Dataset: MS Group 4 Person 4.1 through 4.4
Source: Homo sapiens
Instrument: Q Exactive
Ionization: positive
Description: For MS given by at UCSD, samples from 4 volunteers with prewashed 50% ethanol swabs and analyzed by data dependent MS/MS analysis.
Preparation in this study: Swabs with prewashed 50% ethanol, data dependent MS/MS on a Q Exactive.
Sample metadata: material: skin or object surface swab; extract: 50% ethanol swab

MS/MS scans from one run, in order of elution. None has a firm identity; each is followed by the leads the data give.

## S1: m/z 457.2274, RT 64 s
LARGE | 84.0458; 118.0866 [C5H12NO2+]; 140.0682; 183.1128 [C9H15N2O2+]; 229.1181 [C10H17N2O4+]
SMALL | 86.0978; 110.0726; 116.0724; 138.0920; 155.1195; 156.0777; 184.1185; 188.0734; 205.0998; 211.1105; 229.1585 [C16H21O+]; 230.1215
Annotation: Tentative composition C20H33N4O8+. Likely class: Carboxylic acids and derivatives.

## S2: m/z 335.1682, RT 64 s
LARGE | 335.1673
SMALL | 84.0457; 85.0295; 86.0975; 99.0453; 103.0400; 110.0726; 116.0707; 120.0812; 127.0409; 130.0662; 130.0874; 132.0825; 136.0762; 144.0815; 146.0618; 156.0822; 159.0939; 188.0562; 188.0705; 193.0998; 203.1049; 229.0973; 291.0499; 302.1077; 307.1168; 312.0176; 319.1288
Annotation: By mass alone: 136.0762 C8H10NO+, 120.0812 C8H10N+, 116.0707 C5H10NO2+. Often a marker: 136.0762 (tyrosine immonium), 120.0812 (phenylalanine immonium); isomers are possible.

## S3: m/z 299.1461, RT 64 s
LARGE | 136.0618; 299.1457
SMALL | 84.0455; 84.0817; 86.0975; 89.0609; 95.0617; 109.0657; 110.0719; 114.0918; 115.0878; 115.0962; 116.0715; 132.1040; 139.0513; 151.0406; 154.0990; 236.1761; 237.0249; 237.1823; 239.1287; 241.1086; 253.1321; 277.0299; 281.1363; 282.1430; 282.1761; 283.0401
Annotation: Losses from the precursor: H2O to 281.1363. By mass alone: 116.0715 C5H10NO2+, 109.0657 C7H9O+, 84.0817 C5H10N+. Often a marker: 84.0817 (lysine or pipecolate immonium); isomers are possible.

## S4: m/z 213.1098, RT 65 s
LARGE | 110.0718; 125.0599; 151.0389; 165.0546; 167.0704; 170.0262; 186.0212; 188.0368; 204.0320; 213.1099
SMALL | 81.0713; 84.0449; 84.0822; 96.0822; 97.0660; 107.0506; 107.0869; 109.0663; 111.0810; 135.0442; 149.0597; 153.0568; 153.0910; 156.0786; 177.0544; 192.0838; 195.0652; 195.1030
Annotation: Unassigned.

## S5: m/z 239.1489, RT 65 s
LARGE | 89.0602 [C4H9O2+]; 133.0860 [C6H13O3+]; 216.0539
SMALL | 84.9602; 95.0504; 95.0869; 99.0454; 105.0713; 110.0726; 119.0870; 123.0818; 135.0818; 167.0919 [C6H15O5+ loss of C4H8O]; 177.1141; 179.0717; 181.0514; 188.0616; 194.9466; 195.1248; 198.0463; 216.9193; 217.0603; 217.9590; 221.0822; 223.0981; 223.1356; 234.0679; 239.1525
Annotation: Tentatively pentaethylene glycol, OCCOCCOCCOCCOCCO or a related isomer (C10H22O6, [M+H]+).
Possible structures for C10H22O6 [M+H]+ (probability): pentaethylene glycol, OCCOCCOCCOCCOCCO (0.43) | other (0.57)

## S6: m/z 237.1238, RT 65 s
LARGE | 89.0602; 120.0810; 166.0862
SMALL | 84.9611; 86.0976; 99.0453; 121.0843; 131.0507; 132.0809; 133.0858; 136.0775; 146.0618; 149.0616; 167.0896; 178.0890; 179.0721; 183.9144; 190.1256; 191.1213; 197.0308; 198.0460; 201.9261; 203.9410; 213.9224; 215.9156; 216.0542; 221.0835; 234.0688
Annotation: Formula candidates: C12H17N2O3+, score 0.85. The first would be C12H16N2O3 as [M+H]+. Assuming C12H17N2O3+: peaks explained: 166.0862 C9H12NO2+, 132.0809 C9H10N+, 120.0810 C8H10N+. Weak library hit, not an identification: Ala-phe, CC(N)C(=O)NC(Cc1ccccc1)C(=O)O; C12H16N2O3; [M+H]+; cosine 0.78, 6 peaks.

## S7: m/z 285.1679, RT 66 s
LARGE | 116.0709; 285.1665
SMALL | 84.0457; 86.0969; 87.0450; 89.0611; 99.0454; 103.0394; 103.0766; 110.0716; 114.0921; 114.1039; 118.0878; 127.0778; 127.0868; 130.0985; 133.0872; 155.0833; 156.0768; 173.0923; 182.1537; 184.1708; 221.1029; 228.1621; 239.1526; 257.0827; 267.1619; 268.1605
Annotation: By mass alone: 156.0768 C6H10N3O2+, 127.0868 C6H11N2O+, 114.0921 C6H12NO+, 103.0394 C4H7O3+, 86.0969 C5H12N+. Often a marker: 86.0969 (leucine or isoleucine immonium); isomers are possible.

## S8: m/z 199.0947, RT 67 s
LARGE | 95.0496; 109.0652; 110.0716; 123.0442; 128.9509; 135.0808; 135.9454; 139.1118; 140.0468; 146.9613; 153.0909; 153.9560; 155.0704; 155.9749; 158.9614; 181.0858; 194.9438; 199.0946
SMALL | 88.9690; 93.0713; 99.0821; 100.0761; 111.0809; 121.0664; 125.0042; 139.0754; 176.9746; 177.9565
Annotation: By mass alone: 155.0704 C8H11O3+, 123.0442 C7H7O2+.
